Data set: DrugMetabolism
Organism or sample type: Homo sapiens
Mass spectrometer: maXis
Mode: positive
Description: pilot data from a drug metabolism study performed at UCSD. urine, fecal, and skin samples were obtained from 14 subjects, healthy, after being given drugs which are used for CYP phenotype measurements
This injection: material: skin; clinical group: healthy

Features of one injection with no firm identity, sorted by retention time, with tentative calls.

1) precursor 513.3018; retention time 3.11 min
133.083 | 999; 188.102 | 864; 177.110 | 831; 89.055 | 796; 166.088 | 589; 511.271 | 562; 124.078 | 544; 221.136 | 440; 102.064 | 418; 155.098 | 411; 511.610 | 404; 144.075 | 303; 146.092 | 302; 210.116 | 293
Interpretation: Low-mass fragments fit 144.075 C5H10N3O2+, 102.064 C3H8N3O+.

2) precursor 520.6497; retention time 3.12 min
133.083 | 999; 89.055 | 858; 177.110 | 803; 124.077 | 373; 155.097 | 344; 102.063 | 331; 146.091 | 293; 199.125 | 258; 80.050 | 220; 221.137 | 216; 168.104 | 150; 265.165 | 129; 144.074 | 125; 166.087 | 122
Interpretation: Low-mass fragments fit 144.074 C5H10N3O2+, 80.050 C5H6N+.

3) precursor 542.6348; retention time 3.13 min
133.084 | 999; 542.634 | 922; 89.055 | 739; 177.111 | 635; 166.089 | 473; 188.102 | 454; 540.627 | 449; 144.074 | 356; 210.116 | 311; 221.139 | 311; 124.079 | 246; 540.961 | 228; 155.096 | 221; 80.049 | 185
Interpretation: Low-mass fragments fit 144.074 C5H10N3O2+.

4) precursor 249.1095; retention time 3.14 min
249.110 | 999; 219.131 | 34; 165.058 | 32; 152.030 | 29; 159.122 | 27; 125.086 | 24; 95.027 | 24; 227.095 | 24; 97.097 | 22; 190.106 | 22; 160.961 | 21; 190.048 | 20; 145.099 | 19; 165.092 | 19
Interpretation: Tentative composition C12H18NaO4+. Another ion of the same compound would help confirm this.

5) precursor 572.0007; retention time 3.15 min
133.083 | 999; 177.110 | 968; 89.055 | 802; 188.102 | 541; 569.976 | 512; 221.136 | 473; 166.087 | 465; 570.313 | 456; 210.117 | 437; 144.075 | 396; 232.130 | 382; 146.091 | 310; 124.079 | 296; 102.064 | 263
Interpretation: Low-mass fragments fit 144.075 C5H10N3O2+.

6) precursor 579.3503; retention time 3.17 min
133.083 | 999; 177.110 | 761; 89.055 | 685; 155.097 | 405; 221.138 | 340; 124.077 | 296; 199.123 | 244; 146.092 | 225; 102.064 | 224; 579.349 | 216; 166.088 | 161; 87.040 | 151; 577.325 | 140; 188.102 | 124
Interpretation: Tentative composition C32H51O9+. Another ion of the same compound would help confirm this. Some main peaks are unassigned, so the spectrum may be mixed.

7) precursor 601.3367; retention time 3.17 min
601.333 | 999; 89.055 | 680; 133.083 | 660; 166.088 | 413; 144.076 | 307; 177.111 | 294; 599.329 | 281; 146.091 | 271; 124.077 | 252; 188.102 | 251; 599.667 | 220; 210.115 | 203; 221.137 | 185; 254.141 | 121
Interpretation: Tentative composition C32H50NaO9+. Another ion of the same compound would help confirm this.

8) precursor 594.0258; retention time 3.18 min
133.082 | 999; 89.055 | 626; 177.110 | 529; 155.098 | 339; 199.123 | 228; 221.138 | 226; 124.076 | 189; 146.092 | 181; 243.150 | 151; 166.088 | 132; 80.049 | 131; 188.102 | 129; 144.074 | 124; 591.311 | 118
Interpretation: Low-mass fragments fit 80.049 C5H6N+.

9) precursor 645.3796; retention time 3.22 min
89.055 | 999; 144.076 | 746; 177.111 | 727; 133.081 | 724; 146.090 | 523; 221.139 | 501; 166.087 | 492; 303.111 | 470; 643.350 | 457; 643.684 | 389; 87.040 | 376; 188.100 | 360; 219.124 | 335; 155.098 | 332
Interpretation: Tentative composition C33H57O12+. This scan alone may not settle the call.

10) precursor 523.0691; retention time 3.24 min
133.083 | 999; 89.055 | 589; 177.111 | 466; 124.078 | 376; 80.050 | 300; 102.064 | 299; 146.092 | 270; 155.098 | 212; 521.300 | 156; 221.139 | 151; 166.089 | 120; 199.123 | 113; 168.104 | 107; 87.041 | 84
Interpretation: Low-mass fragments fit 102.064 C3H8N3O+, 80.050 C5H6N+.

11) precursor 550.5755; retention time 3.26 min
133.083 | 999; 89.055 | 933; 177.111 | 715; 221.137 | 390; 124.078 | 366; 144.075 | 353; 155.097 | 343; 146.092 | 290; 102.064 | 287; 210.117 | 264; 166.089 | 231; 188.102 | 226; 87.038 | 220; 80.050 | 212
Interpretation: Low-mass fragments fit 144.075 C5H10N3O2+, 80.050 C5H6N+.

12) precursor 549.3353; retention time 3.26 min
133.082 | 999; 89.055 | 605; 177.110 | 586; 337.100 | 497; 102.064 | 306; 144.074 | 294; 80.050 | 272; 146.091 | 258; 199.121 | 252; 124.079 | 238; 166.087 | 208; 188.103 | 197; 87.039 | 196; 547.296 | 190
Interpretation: Low-mass fragments fit 102.064 C3H8N3O+, 80.050 C5H6N+.

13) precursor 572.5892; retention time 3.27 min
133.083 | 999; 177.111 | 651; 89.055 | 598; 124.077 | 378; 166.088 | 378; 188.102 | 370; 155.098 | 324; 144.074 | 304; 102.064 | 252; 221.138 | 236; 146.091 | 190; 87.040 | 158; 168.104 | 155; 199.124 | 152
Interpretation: Low-mass fragments fit 124.077 C7H10NO+.

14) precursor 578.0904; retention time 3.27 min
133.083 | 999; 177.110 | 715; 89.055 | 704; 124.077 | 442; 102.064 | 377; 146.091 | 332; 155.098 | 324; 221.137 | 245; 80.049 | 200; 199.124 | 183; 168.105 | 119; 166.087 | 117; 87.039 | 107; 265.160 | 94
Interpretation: Low-mass fragments fit 80.049 C5H6N+.

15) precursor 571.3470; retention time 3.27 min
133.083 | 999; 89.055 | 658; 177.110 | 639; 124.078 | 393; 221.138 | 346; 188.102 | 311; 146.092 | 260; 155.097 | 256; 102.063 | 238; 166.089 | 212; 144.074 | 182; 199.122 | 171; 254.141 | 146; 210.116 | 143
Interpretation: Tentative composition C30H51O10+. This scan alone may not settle the call. Some main peaks are unassigned, so the spectrum may be mixed.

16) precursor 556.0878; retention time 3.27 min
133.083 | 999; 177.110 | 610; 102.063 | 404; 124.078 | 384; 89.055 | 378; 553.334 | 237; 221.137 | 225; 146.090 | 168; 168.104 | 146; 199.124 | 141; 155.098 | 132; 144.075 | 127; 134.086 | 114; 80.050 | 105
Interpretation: Low-mass fragments fit 146.090 C5H12N3O2+, 80.050 C5H6N+.

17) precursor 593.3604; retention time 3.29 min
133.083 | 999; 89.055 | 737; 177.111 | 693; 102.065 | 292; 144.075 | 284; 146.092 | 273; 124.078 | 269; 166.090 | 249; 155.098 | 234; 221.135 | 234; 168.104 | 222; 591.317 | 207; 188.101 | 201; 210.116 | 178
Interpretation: Low-mass fragments fit 144.075 C5H10N3O2+.

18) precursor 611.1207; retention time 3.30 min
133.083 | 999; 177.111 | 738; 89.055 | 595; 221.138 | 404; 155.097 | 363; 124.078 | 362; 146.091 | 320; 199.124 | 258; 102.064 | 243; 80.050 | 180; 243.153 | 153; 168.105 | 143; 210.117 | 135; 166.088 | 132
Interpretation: Low-mass fragments fit 102.064 C3H8N3O+, 80.050 C5H6N+.

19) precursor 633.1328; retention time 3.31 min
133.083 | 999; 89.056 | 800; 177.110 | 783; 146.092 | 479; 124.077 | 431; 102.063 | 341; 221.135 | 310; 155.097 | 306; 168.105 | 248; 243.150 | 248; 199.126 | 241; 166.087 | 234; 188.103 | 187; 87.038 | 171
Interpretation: Not annotated.

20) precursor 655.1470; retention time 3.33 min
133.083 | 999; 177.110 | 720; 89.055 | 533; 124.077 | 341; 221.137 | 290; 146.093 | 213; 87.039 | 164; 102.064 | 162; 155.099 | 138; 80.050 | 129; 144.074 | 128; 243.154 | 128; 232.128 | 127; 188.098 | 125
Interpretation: Low-mass fragments fit 102.064 C3H8N3O+, 80.050 C5H6N+.

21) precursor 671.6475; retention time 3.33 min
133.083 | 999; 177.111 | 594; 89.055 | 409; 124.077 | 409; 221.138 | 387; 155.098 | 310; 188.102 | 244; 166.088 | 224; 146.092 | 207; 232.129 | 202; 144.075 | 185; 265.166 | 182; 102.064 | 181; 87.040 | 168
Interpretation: Low-mass fragments fit 144.075 C5H10N3O2+.

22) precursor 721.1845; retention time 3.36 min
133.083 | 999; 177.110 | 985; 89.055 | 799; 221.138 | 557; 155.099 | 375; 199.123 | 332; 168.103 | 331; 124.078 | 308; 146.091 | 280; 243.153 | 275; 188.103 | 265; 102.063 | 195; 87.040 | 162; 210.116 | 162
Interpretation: Unknown.

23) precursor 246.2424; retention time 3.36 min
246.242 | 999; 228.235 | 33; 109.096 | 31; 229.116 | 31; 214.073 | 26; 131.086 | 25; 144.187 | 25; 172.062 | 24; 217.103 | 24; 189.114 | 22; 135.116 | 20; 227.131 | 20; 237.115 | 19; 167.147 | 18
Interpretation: Ion formula C14H32NO2+; adduct and structure open. This scan alone may not settle the call.

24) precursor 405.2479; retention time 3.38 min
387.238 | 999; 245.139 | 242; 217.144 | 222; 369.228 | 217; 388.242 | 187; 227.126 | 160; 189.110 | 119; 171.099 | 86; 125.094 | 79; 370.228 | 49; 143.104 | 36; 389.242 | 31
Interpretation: Tentative composition C20H37O8+.
Peaks:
  387.238 C20H35O7+ loss of H2O
  369.228 C20H33O6+ loss of 2 H2O
  245.139 C12H21O5+
  227.126 C12H19O4+
  217.144 C11H21O4+
  189.110 C9H17O4+
  125.094 C8H13O+

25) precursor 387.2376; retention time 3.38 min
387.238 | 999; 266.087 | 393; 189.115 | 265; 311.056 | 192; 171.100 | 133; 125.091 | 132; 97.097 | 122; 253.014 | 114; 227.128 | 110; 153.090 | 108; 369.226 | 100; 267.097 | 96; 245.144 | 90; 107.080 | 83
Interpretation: Ion formula C20H35O7+; adduct and structure open. Another ion of the same compound would help confirm this.

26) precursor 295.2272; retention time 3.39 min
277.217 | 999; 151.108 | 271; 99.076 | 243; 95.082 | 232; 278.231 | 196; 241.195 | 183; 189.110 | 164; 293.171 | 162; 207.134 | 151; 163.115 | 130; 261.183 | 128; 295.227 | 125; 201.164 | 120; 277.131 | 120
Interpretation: Ion formula C18H31O3+; adduct and structure open.

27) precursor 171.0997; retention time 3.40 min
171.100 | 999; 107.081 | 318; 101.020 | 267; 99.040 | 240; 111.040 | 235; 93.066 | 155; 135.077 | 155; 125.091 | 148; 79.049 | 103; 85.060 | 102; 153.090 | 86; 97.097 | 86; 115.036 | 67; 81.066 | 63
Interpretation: Ion formula C9H15O3+; adduct and structure open. This scan alone may not settle the call. Some main peaks are unassigned, so the spectrum may be mixed.

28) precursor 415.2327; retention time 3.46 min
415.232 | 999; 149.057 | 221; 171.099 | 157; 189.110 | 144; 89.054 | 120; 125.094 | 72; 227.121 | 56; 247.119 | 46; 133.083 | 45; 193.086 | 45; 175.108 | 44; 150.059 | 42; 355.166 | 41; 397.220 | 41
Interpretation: Ion formula C21H35O8+; adduct and structure open. This scan alone may not settle the call.

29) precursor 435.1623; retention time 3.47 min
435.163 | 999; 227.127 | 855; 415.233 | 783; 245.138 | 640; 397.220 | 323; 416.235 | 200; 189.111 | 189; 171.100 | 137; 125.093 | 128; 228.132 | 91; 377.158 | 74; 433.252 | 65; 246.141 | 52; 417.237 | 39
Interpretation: Tentative composition C20H28NaO9+. This scan alone may not settle the call.
Peaks:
  435.163 precursor
  245.138 C12H21O5+
  227.127 C12H19O4+
  189.111 C9H17O4+
  171.100 C9H15O3+
  125.093 C6H14NaO+
